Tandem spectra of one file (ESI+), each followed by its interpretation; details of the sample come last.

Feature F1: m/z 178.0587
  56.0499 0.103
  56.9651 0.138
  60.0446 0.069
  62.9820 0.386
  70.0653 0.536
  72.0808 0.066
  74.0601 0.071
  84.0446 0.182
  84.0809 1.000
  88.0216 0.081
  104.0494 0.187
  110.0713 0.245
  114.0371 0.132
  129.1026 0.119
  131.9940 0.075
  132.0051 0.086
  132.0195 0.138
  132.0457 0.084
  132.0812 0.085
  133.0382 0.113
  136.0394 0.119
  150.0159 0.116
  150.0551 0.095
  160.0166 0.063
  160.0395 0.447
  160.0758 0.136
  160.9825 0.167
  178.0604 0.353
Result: Best ion formula, uncertain: C6H9N3NaO2+. Much of the strong signal is not assigned to this ion. Retention 22 s.

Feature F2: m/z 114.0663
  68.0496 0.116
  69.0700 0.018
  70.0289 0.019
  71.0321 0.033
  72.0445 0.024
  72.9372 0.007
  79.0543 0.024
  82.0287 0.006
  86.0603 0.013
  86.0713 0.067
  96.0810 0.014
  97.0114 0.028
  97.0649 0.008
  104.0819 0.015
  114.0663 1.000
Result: Ion formula C4H8N3O+; adduct and structure open. Retention 22 s.

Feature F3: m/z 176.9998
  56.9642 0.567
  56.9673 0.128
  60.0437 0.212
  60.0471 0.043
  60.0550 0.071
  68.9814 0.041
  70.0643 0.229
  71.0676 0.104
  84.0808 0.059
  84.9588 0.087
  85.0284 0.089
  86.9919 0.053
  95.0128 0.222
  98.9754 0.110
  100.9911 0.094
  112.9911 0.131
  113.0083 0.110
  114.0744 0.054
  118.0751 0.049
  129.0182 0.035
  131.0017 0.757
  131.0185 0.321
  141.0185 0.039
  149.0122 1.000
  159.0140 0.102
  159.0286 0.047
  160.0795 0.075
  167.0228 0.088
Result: No confident match or formula. Retention 23 s.

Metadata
Sample origin: Mus musculus
Acquired on: Q Exactive
Setting: 7.5 cm from anus
Health: Chagas disease
Treatment: Trypanosoma cruzi infection
Method: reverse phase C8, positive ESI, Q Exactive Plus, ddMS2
Material: large intestine tissue
Time: 12 days post infection
Title: Mice GIMap Large-Intestine Positive
